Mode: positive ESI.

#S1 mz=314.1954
• 83.049 — 6 (C5H7O+)
• 95.049 — 5 (C6H7O+)
• 97.065 — 5 (C6H9O+)
• 100.112 — 9
• 139.039 — 12 (C7H7O3+)
• 146.117 — 7
• 149.060 — 6 (C9H9O2+)
• 185.059 — 5
• 209.117 — 100 (C12H17O3+)
• 210.121 — 6
• 211.039 — 6
• 227.070 — 13
• 251.128 — 64 (C14H19O4+)
• 252.131 — 5
• 269.081 — 9
• 273.075 — 6
Identity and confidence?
C16H28NO5+; most likely C16H24O5 as [M+NH4]+. No structure assigned. Confidence 0.80. RT 203 s.

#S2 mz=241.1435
• 55.055 — 15 (C4H7+)
• 56.965 — 17
• 74.931 — 31
• 81.033 — 22 (C5H5O+)
• 81.070 — 85 (C6H9+)
• 83.049 — 18 (C5H7O+)
• 85.028 — 98 (C4H5O2+)
• 95.085 — 16 (C7H11+)
• 99.080 — 100 (C6H11O+)
• 119.085 — 30 (C9H11+)
• 137.096 — 19 (C9H13O+)
• 147.080 — 29 (C10H11O+)
• 165.091 — 34 (C10H13O2+)
• 172.087 — 29
• 179.070 — 14 (C10H11O3+)
• 183.101 — 41 (C10H15O3+)
• 216.077 — 32
• 225.973 — 16
What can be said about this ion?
Tentative composition C13H21O4+. Confidence 0.85. RT 204 s.
Structure candidates for C13H20O4 [M+H]+, most likely first: 4% CC1(C)OC(=O)C=C(CC(O)C2CCCC2)O1; 4% CC1=CC(O)(C2(C)OC(C)(C)OC2=O)CCC1; 3% 10-hydroxy-10-methyl-9-oxo-dodec-2-en-1,4-olide, CCC(C)(O)C(=O)CCCCC1C=CC(=O)O1; 89% something else

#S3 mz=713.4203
• 81.070 — 9 (C6H9+)
• 84.081 — 26 (C5H10N+)
• 99.044 — 4 (C5H7O2+)
• 102.091 — 8 (C5H12NO+)
• 115.039 — 9 (C5H7O3+)
• 123.117 — 28 (C9H15+)
• 159.065 — 22 (C7H11O4+)
• 166.159 — 7 (C11H20N+)
• 202.107 — 6 (C9H16NO4+)
• 216.123 — 100 (C10H18NO4+)
• 217.126 — 6
• 242.138 — 6 (C12H20NO4+)
• 285.181 — 6 (C14H25N2O4+)
• 298.201 — 25 (C16H28NO4+)
• 499.301 — 8 (C25H43N2O8+)
• 713.420 — 21 (C36H61N2O12+ (precursor))
Identity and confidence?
Tentative composition C36H61N2O12+. Confidence 0.67. RT 205 s.

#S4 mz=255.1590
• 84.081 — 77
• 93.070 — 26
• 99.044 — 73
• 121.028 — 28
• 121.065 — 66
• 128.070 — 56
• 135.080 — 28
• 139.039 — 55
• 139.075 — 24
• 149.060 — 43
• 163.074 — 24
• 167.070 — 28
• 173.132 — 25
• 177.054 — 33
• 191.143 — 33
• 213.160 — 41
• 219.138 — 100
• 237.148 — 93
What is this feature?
Precursor loses H2O to 237.148, 2 H2O to 219.138, CH2O2 + H2O to 191.143. Fragments with one fitting formula: 139.039 C7H7O3+, 135.080 C9H11O+, 121.065 C8H9O+, 99.044 C5H7O2+, 93.070 C7H9+, 84.081 C5H10N+. RT 205 s.

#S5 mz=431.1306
• 81.070 — 9 (C6H9+)
• 84.081 — 7
• 99.044 — 5 (C5H7O2+)
• 102.091 — 7
• 115.039 — 12 (C5H7O3+)
• 123.117 — 26 (C9H15+)
• 139.037 — 18 (C5H8NaO3+)
• 159.065 — 24 (C7H11O4+)
• 161.021 — 17 (C7H6NaO3+)
• 176.092 — 5
• 216.123 — 100
• 217.126 — 14
• 219.063 — 12 (C10H12NaO4+)
• 235.057 — 17 (C10H12NaO5+)
• 242.138 — 4
• 253.068 — 43 (C10H14NaO6+)
• 431.131 — 72 (C20H24NaO9+ (precursor))
Which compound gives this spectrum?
Tentative composition C20H24NaO9+. This ion alone may not settle the call. Confidence 0.77. RT 206 s.

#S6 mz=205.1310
• 91.054 — 4 (C7H7+)
• 105.070 — 5 (C8H9+)
• 117.070 — 3 (C9H9+)
• 119.085 — 10 (C9H11+)
• 131.085 — 5 (C10H11+)
• 132.081 — 12 (C9H10N+)
• 145.084 — 5
• 145.101 — 7
• 147.080 — 11
• 159.080 — 4
• 159.117 — 6
• 165.091 — 10
• 177.091 — 4
• 178.120 — 60 (C9H17NNaO+)
• 179.124 — 3
• 187.112 — 7
• 188.034 — 11
• 205.132 — 100 (C10H18N2NaO+ (precursor))
Which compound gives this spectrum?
Tentative composition C10H18N2NaO+. This scan alone may not settle the call. Confidence 0.83. RT 207 s.

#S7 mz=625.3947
• 100.112 — 13 (C6H14N+)
• 146.117 — 5 (C7H16NO2+)
• 160.112 — 5 (C11H14N+)
• 266.117 — 5 (C17H16NO2+)
• 391.201 — 8 (C24H27N2O3+)
• 431.232 — 61
• 432.236 — 10
• 449.243 — 100 (C27H33N2O4+)
• 450.246 — 16
• 462.274 — 7 (C28H36N3O3+)
• 467.253 — 33 (C27H35N2O5+)
• 468.256 — 5
• 576.342 — 23 (C34H46N3O5+)
• 577.345 — 5
• 594.353 — 27 (C34H48N3O6+)
• 595.356 — 6
• 607.385 — 5 (C35H51N4O5+)
• 625.394 — 93 (C35H53N4O6+ (precursor))
What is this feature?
C35H53N4O6+; most likely C35H52N4O6 as [M+H]+. No structure assigned. Confidence 0.83. RT 207 s.
Structure candidates for C35H52N4O6 [M+H]+, most likely first: 43% Citrinadin A, CNC12CN3C(C)CC(OC(=O)C(C(C)C)N(C)C)CC3CC1(O)C(C)(C)C1(C2)C(=O)Nc2c(C(=O)C3OC3(C)C)cccc21; 3% CCC(C)C(NC)C(=O)OC1CC(C)N2CC3(NC)CC4(C(=O)Nc5c(C(=O)C6OC6(C)C)cccc54)C(C)(C)C3(O)CC2C1 (in silico); 54% something else

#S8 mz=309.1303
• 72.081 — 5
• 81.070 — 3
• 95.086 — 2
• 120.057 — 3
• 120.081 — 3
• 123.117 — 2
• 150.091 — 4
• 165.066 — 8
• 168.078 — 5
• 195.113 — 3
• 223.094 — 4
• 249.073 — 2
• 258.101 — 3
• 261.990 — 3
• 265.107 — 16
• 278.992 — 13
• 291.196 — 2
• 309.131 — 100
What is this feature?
Fragments with one fitting formula: 150.091 C9H12NO+, 123.117 C9H15+, 120.081 C8H10N+, 95.086 C7H11+, 81.070 C6H9+, 72.081 C4H10N+. RT 209 s.

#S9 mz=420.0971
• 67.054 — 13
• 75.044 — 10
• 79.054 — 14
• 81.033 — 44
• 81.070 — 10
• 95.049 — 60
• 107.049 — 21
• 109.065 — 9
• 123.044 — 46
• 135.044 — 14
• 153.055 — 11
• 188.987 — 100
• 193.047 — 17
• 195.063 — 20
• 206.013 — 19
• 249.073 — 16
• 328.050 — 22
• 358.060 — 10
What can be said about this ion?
Fragments with one fitting formula: 153.055 C8H9O3+, 123.044 C7H7O2+, 109.065 C7H9O+, 107.049 C7H7O+, 95.049 C6H7O+, 81.070 C6H9+, 81.033 C5H5O+, 79.054 C6H7+, 75.044 C3H7O2+, 67.054 C5H7+. RT 210 s.

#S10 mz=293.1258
• 236.055 — 24 (C12H9N2NaO2+•)
• 237.060 — 2
• 257.081 — 4
• 275.091 — 1
• 293.126 — 100 (C16H18N2NaO2+ (precursor))
Which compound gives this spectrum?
Tentatively Quinolactacin A, CCC(C)C1N=C(O)c2c1n(C)c1ccccc1c2=O (C16H18N2O2, [M+Na]+). Confidence 0.59. RT 210 s.
Structure candidates for C16H18N2O2 [M+Na]+, most likely first: 59% Quinolactacin A, CCC(C)C1N=C(O)c2c1n(C)c1ccccc1c2=O; 9% Quinolactacin E, CC(C)CC1NC(=O)c2c1n(C)c1ccccc1c2=O; 32% something else

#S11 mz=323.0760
• 136.076 — 17
• 160.133 — 7
• 165.066 — 48
• 191.070 — 12 (C11H11O3+)
• 213.054 — 12 (C13H9O3+)
• 219.065 — 62 (C12H11O4+)
• 241.005 — 11
• 243.065 — 22 (C14H11O4+)
• 245.044 — 11 (C13H9O5+)
• 257.995 — 14
• 261.075 — 70 (C14H13O5+)
• 262.079 — 6
• 263.055 — 27 (C13H11O6+)
• 269.044 — 15 (C15H9O5+)
• 274.998 — 100
• 276.001 — 7
• 305.010 — 7
• 305.065 — 16 (C15H13O7+)
Identity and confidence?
C15H15O8+; most likely C15H14O8 as [M+H]+. No structure assigned. Confidence 0.92. RT 210 s.
Structure candidates for C15H14O8 [M+H]+, most likely first: 31% COc1cc(O)c(C(=O)O)c(C2=CC(=O)OC2(C)CC(=O)O)c1; 8% COc1cc(O)c2c(c1)C1(CC(=O)O)OC(=O)CC1(C)OC2=O; 6% COc1cc(O)c2c(c1)C(=CC(=O)O)C(C)(CC(=O)O)OC2=O; 55% something else

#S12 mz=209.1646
• 81.070 — 6 (C6H9+)
• 93.070 — 7 (C7H9+)
• 107.085 — 6 (C8H11+)
• 121.101 — 9
• 139.039 — 13
• 139.075 — 16
• 145.101 — 7 (C11H13+)
• 149.060 — 7
• 149.096 — 17 (C10H13O+)
• 149.107 — 8 (C9H13N2+)
• 163.112 — 9 (C11H15O+)
• 165.138 — 48 (C10H17N2+)
• 167.070 — 19
• 168.078 — 10
• 191.070 — 10
• 191.105 — 12
• 191.154 — 35 (C12H19N2+)
• 209.165 — 100 (C12H21N2O+ (precursor))
What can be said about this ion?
Tentative composition C12H21N2O+. Confidence 0.59. RT 210 s.

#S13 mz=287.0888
• 69.033 — 2 (C4H5O+)
• 72.081 — 3
• 99.044 — 2 (C5H7O2+)
• 113.060 — 20 (C6H9O2+)
• 130.065 — 2
• 139.039 — 2 (C7H7O3+)
• 163.073 — 1 (C8H12NaO2+)
• 165.054 — 1 (C9H9O3+)
• 167.034 — 1 (C8H7O4+)
• 190.060 — 15 (C9H11NaO3+•)
• 213.054 — 5 (C13H9O3+)
• 219.065 — 3 (C12H11O4+)
• 243.065 — 1
• 245.078 — 5 (C12H14NaO4+)
• 246.082 — 1
• 269.043 — 1
• 269.077 — 1
• 287.089 — 100 (C14H16NaO5+ (precursor))
Best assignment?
Tentative composition C14H16NaO5+. Confidence 0.51. RT 212 s.

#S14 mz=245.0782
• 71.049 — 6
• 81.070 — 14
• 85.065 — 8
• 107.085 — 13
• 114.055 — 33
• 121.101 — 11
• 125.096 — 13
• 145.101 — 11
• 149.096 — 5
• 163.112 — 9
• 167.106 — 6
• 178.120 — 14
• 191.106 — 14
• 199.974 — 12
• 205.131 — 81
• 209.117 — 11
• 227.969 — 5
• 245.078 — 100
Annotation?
Tentative composition C12H14NaO4+. RT 213 s.

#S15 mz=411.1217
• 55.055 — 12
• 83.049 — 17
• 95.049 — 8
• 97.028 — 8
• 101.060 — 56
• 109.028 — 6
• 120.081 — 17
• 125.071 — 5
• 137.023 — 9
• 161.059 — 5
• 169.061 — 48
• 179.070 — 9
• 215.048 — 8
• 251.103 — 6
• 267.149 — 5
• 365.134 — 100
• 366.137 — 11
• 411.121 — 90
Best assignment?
Candidate ion formulas, none certain: C18H23N2O7S+, score 0.69. The first would be C18H22N2O7S as [M+H]+. If C18H23N2O7S+: fragments: 365.134 C17H21N2O7+, 267.149 C17H19N2O+, 251.103 C12H15N2O4+, 179.070 C10H11O3+, 169.061 C7H9N2O3+, 161.059 C10H9O2+, 137.023 C7H5O3+, 125.071 C6H9N2O+, 120.081 C8H10N+, 109.028 C6H5O2+, 101.060 C5H9O2+, 97.028 C5H5O2+, 95.049 C6H7O+, 83.049 C5H7O+, 55.055 C4H7+. RT 213 s.

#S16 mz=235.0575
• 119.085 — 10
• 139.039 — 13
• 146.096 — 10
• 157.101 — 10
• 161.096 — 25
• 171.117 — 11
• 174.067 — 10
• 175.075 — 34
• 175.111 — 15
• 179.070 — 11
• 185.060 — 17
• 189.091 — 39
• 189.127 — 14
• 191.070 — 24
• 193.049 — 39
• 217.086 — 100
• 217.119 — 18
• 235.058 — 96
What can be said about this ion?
The ion is C10H12NaO5+. This ion alone may not settle the call. RT 214 s.

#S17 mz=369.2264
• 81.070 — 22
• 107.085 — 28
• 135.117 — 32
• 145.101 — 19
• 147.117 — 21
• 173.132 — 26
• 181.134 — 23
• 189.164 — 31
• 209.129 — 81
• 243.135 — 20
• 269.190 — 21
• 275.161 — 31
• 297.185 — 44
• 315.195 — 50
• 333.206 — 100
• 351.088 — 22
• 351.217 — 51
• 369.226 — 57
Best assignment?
Precursor loses 2 H2O to 333.206, 3 H2O to 315.195, C6H12O6 to 189.164. Fragments with one fitting formula: 173.132 C13H17+, 147.117 C11H15+, 145.101 C11H13+, 135.117 C10H15+, 107.085 C8H11+, 81.070 C6H9+. RT 215 s.

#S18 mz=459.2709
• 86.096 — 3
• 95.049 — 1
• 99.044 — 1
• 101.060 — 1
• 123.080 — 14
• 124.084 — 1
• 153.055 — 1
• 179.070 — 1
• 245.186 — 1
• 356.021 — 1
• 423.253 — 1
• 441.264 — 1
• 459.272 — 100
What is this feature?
Fragments with one fitting formula: 153.055 C8H9O3+, 123.080 C8H11O+, 95.049 C6H7O+, 86.096 C5H12N+. Candidate ion formulas, none certain: C22H39N2O8+, score 0.13. RT 215 s.

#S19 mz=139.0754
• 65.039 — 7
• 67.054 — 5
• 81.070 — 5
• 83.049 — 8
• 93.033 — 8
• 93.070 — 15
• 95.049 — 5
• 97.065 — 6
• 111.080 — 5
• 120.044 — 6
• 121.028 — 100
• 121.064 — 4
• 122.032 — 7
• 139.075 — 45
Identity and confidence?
The ion is C8H11O2+. Possibly formed in the source. Some main peaks are unassigned, so the spectrum may be mixed. RT 216 s.

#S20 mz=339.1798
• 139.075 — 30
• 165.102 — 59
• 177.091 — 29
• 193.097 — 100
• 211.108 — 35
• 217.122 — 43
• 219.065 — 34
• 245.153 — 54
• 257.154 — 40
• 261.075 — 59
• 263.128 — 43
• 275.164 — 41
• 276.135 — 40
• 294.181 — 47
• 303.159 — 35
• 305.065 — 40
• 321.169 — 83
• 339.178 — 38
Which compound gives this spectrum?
Precursor loses H2O to 321.169, 2 H2O to 303.159, CH2O2 + H2O to 275.164. Fragments with one fitting formula: 165.102 C9H13N2O+, 139.075 C8H11O2+. RT 216 s.

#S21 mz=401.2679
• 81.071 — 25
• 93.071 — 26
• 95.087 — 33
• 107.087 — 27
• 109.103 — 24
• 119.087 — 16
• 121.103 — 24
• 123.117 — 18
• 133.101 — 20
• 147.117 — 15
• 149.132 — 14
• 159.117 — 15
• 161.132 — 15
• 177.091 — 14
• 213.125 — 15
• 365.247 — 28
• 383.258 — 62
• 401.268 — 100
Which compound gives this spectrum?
Precursor loses H2O to 383.258, 2 H2O to 365.247. Fragments with one fitting formula: 161.132 C12H17+, 159.117 C12H15+, 149.132 C11H17+, 147.117 C11H15+, 133.101 C10H13+, 123.117 C9H15+. RT 216 s.

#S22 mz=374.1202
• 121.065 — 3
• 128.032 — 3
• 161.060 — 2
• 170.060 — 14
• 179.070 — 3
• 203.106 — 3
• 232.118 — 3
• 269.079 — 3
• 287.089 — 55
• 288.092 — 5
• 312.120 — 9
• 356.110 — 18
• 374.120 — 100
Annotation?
Precursor loses H2O to 356.110. Candidate ion formulas, none certain: C17H21NNaO7+, score 0.57. The first would be C17H21NO7 as [M+Na]+. If C17H21NNaO7+: fragment formulas: 356.110 C17H19NNaO6+, 312.120 C16H19NNaO4+, 287.089 C14H16NaO5+, 269.079 C14H14NaO4+, 232.118 C10H18NO5+, 203.106 C13H15O2+, 179.070 C10H11O3+, 170.060 C11H8NO+, 161.060 C10H9O2+, 128.032 C3H7NNaO3+, 121.065 C8H9O+. RT 216 s.

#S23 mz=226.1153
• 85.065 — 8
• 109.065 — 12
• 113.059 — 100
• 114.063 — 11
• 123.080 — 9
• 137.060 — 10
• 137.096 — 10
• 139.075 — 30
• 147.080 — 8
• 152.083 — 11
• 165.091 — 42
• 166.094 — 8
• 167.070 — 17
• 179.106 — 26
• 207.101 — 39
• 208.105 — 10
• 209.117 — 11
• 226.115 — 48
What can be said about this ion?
C12H17O4+; most likely C12H16O4 as [M+H]+. No structure assigned. What was isolated is the M+1 isotope of that ion. Confidence 0.90. RT 218 s.

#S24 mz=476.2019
• 100.076 — 13 (C5H10NO+)
• 120.081 — 37 (C8H10N+)
• 136.076 — 10 (C8H10NO+)
• 154.086 — 30 (C8H12NO2+)
• 166.086 — 20 (C9H12NO2+)
• 196.097 — 10 (C10H14NO3+)
• 224.091 — 14 (C11H14NO4+)
• 246.076 — 10 (C13H12NO4+)
• 252.086 — 12 (C12H14NO5+)
• 266.102 — 100 (C13H16NO5+)
• 283.129 — 83 (C13H19N2O5+)
• 301.118 — 14 (C16H17N2O4+)
• 329.113 — 12 (C17H17N2O5+)
• 332.149 — 26 (C18H22NO5+)
• 375.154 — 39 (C19H23N2O6+)
• 417.165 — 87 (C21H25N2O7+)
• 418.168 — 11
• 476.204 — 14 (C23H30N3O8+ (precursor))
What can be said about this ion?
Tentative composition C23H30N3O8+. Confidence 0.77. RT 218 s.

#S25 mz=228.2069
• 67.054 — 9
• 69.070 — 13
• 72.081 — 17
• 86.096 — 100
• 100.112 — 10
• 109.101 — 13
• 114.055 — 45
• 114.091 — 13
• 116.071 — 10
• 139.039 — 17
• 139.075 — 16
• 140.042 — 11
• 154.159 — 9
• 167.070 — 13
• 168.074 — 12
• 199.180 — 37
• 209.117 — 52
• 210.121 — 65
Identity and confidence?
The ion is C12H26N3O+. This scan alone may not settle the call. RT 220 s.

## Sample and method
Species: Alternaria
Acquired on: Q Exactive
Run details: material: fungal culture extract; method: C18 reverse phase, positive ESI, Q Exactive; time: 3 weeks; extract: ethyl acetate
Study: Chemical and Genetic Fungal Diversity
MassIVE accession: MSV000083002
